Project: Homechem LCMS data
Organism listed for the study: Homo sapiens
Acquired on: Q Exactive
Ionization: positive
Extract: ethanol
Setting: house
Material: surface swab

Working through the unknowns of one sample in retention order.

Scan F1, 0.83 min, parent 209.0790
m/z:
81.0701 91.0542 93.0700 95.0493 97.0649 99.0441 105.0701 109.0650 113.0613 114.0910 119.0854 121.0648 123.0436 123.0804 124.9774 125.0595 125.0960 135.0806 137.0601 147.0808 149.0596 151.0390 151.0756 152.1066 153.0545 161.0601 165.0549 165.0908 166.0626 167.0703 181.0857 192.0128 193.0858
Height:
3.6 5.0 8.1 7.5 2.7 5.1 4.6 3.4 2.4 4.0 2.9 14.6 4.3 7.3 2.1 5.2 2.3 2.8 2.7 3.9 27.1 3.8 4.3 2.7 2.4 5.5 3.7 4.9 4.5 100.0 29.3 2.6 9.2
Tentative composition C9H14NaO4+. This ion alone may not settle the call.
Peaks:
167.0703 = C9H11O3+ loss of H3NaO
151.0756 = C9H11O2+ loss of H3NaO2
149.0596 = C9H9O2+ loss of H5NaO2
125.0595 = C7H9O2+ loss of C2H5NaO2
123.0804 = C8H11O+ loss of CH3NaO3
123.0436 = C7H7O2+ loss of C2H7NaO2
121.0648 = C8H9O+ loss of CH5NaO3
105.0701 = C8H9+ loss of CH5NaO4
99.0441 = C5H7O2+ loss of C4H7NaO2
95.0493 = C6H7O+ loss of C3H7NaO3
93.0700 = C7H9+ loss of C2H5NaO4
91.0542 = C7H7+ loss of C2H7NaO4

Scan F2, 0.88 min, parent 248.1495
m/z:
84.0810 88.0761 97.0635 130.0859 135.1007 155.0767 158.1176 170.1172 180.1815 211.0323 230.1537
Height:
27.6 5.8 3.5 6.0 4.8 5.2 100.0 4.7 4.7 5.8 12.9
Tentative composition C11H22NO5+. This scan alone may not settle the call.
Peaks:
170.1172 = C9H16NO2+ loss of C2H6O3
158.1176 = C8H16NO2+ loss of C3H6O3
135.1007 = C6H15O3+ loss of C5H7NO2
130.0859 = C6H12NO2+ loss of C5H10O3
88.0761 = C4H10NO+ loss of C7H12O4
84.0810 = C5H10N+ loss of C6H12O5

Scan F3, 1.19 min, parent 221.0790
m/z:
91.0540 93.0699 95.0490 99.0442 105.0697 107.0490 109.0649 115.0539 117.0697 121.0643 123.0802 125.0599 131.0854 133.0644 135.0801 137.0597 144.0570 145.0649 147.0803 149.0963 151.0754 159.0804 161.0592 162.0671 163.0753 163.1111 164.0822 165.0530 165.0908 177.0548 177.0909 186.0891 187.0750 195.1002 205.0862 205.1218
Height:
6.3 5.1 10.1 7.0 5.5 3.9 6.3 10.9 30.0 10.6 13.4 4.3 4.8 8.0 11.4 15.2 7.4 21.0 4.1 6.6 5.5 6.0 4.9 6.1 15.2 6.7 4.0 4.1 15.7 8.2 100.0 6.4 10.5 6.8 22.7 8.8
Tentative composition C10H14NaO4+. This scan alone may not settle the call.
Peaks:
165.0530 = C7H10NaO3+ loss of C3H4O
163.0753 = C10H11O2+ loss of H3NaO2
161.0592 = C10H9O2+ loss of H5NaO2
151.0754 = C9H11O2+ loss of CH3NaO2
147.0803 = C10H11O+ loss of H3NaO3
145.0649 = C10H9O+ loss of H5NaO3
137.0597 = C8H9O2+ loss of C2H5NaO2
133.0644 = C9H9O+ loss of CH5NaO3
125.0599 = C7H9O2+ loss of C3H5NaO2
123.0802 = C8H11O+ loss of C2H3NaO3
121.0643 = C8H9O+ loss of C2H5NaO3
117.0697 = C9H9+ loss of CH5NaO4
115.0539 = C9H7+ loss of CH7NaO4
109.0649 = C7H9O+ loss of C3H5NaO3
105.0697 = C8H9+ loss of C2H5NaO4
99.0442 = C5H7O2+ loss of C5H7NaO2
95.0490 = C6H7O+ loss of C4H7NaO3
93.0699 = C7H9+ loss of C3H5NaO4
91.0540 = C7H7+ loss of C3H7NaO4

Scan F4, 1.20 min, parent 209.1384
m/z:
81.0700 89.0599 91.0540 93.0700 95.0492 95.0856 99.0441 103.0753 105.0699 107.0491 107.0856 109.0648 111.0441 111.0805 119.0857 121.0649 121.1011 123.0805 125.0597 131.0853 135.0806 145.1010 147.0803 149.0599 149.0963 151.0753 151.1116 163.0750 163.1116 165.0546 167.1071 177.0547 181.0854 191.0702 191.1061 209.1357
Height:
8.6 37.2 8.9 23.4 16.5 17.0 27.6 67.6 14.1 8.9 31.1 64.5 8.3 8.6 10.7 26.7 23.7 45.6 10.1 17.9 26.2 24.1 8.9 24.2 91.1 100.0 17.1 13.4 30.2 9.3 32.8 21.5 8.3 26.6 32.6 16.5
The ion is C9H21O5+.

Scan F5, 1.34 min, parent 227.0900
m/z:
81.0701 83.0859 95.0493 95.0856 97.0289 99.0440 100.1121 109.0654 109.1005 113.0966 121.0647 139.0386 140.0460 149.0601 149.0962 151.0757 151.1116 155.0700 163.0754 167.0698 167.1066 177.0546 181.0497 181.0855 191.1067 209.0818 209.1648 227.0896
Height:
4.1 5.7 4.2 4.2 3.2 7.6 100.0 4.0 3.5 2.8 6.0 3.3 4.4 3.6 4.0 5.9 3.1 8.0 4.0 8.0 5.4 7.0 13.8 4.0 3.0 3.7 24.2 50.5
By mass alone: 155.0700 C8H11O3+, 151.0757 C9H11O2+, 121.0647 C8H9O+, 99.0440 C5H7O2+, 83.0859 C6H11+. No formula scored well. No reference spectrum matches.

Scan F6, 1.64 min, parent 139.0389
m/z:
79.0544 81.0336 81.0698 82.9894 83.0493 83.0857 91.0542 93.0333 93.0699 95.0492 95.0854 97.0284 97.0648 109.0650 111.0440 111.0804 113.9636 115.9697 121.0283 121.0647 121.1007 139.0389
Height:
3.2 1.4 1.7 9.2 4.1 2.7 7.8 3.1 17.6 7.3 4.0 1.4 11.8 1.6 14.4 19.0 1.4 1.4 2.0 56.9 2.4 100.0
The ion is C7H7O3+.

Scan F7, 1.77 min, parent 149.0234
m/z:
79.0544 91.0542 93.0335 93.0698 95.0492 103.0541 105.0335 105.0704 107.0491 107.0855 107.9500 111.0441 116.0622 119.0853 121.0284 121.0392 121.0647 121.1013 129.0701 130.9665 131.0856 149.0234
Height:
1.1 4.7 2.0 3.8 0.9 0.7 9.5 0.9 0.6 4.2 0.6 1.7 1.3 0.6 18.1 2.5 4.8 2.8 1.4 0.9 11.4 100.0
The ion is C8H5O3+.

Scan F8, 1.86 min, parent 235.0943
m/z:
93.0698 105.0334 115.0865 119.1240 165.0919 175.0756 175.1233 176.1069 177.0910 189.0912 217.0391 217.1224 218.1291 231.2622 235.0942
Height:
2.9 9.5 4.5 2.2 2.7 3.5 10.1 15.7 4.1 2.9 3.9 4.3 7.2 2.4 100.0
Tentative composition C11H16NaO4+. This ion alone may not settle the call.

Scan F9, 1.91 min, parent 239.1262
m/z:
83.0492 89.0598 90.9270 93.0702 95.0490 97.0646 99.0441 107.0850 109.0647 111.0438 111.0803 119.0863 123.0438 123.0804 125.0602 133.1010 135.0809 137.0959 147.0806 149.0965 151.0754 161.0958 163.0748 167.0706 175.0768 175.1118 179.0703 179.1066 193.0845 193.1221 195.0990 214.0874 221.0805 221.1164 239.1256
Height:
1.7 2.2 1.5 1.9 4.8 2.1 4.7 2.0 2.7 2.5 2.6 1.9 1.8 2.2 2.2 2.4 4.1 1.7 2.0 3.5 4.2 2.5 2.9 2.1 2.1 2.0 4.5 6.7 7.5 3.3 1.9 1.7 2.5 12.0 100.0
C11H20NaO4+; most likely C11H20O4 as [M+Na]+. No structure assigned. This scan alone may not settle the call.
Peaks:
239.1256 = C11H20NaO4+ precursor
195.0990 = C9H16NaO3+ loss of C2H4O
179.1066 = C11H15O2+ loss of H5NaO2
161.0958 = C11H13O+ loss of H7NaO3
151.0754 = C9H11O2+ loss of C2H9NaO2
149.0965 = C10H13O+ loss of CH7NaO3
147.0806 = C10H11O+ loss of CH9NaO3
137.0959 = C9H13O+ loss of C2H7NaO3
133.1010 = C10H13+ loss of CH7NaO4
125.0602 = C7H9O2+ loss of C4H11NaO2
123.0804 = C8H11O+ loss of C3H9NaO3
123.0438 = C7H7O2+ loss of C4H13NaO2
119.0863 = C9H11+ loss of C2H9NaO4
111.0803 = C7H11O+ loss of C4H9NaO3
111.0438 = C6H7O2+ loss of C5H13NaO2
109.0647 = C7H9O+ loss of C4H11NaO3
107.0850 = C8H11+ loss of C3H9NaO4
99.0441 = C5H7O2+ loss of C6H13NaO2
97.0646 = C6H9O+ loss of C5H11NaO3
95.0490 = C6H7O+ loss of C5H13NaO3
93.0702 = C7H9+ loss of C4H11NaO4
89.0598 = C4H9O2+ loss of C7H11NaO2
83.0492 = C5H7O+ loss of C6H13NaO3

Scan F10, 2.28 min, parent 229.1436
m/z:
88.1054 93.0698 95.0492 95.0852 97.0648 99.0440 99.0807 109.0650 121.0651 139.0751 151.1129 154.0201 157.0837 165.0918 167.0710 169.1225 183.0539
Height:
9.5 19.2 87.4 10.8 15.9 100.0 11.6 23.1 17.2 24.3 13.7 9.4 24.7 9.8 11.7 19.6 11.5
C12H21O4+; most likely C12H20O4 as [M+H]+. No structure assigned.
Peaks:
169.1225 = C10H17O2+ loss of C2H4O2
167.0710 = C9H11O3+ loss of C3H10O
165.0918 = C10H13O2+ loss of C2H8O2
139.0751 = C8H11O2+ loss of C4H10O2
121.0651 = C8H9O+ loss of C4H12O3
109.0650 = C7H9O+ loss of C5H12O3
99.0807 = C6H11O+ loss of C6H10O3
99.0440 = C5H7O2+ loss of C7H14O2
97.0648 = C6H9O+ loss of C6H12O3
95.0852 = C7H11+ loss of C5H10O4
95.0492 = C6H7O+ loss of C6H14O3
93.0698 = C7H9+ loss of C5H12O4

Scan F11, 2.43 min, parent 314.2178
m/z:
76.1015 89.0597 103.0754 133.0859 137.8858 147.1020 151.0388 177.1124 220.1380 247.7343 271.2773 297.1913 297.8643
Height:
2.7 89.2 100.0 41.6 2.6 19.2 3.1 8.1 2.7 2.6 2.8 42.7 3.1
Likely hexaethylene glycol monomethyl ether, COCCOCCOCCOCCOCCOCCO (C13H28O7, [M+NH4]+).
Structure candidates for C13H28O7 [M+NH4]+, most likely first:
hexaethylene glycol monomethyl ether, COCCOCCOCCOCCOCCOCCO, p=80%
other, p=20%
Peaks:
297.1913 = C13H29O7+ loss of NH3
147.1020 = C7H15O3+ loss of C6H17NO4
133.0859 = C6H13O3+ loss of C7H19NO4
103.0754 = C5H11O2+
89.0597 = C4H9O2+

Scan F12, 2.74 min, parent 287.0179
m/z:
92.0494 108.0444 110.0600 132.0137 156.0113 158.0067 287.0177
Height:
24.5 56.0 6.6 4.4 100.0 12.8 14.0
By mass alone: 110.0600 C6H8NO+, 108.0444 C6H6NO+. No formula scored well. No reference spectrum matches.

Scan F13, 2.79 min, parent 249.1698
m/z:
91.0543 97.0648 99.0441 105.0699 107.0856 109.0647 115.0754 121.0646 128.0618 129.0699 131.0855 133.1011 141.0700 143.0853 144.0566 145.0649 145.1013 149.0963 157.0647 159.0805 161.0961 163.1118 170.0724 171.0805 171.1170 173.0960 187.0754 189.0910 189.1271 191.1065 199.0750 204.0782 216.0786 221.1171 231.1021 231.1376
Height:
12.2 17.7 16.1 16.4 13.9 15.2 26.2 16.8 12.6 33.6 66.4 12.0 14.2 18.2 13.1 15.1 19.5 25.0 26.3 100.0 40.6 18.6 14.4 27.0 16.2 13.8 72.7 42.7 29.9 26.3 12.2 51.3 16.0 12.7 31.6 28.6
Tentative composition C12H25O5+. The call may need more than this one scan.

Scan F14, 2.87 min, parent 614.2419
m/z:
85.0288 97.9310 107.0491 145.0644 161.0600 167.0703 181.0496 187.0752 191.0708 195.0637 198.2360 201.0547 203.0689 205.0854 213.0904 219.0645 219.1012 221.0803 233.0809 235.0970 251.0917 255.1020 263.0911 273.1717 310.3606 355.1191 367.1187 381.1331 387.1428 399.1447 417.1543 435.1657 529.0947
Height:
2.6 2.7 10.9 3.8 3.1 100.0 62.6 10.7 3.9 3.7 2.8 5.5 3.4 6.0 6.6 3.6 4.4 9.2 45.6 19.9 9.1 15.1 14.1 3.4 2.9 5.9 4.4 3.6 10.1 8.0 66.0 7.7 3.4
[M+NH4]+ of C28H36O14; a weak lead is COc1cc(C(=O)C2COC(c3cc(OC)c(OC4OC(CO)C(O)C(O)C4O)c(OC)c3)C2CO)cc(OC)c1O or something close to it. Class: Lignan glycosides.
Peaks:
435.1657 = C22H27O9+ loss of C6H13NO5
417.1543 = C22H25O8+ loss of C6H15NO6
387.1428 = C21H23O7+
263.0911 = C14H15O5+
255.1020 = C16H15O3+
251.0917 = C13H15O5+
235.0970 = C13H15O4+
233.0809 = C13H13O4+
221.0803 = C12H13O4+
219.1012 = C13H15O3+
213.0904 = C14H13O2+
205.0854 = C12H13O3+
201.0547 = C12H9O3+
187.0752 = C12H11O2+
181.0496 = C9H9O4+
167.0703 = C9H11O3+
107.0491 = C7H7O+

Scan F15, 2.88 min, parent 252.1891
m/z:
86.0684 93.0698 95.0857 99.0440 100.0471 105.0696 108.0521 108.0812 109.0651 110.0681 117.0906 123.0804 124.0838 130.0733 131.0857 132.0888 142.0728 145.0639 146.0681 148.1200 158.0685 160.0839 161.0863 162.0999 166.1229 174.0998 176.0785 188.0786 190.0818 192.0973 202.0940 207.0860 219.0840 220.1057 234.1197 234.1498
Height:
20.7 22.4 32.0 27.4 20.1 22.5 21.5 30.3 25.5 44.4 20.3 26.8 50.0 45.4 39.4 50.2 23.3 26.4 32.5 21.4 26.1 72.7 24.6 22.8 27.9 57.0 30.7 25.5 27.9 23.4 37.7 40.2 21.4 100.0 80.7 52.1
No formula scored well. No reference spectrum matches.
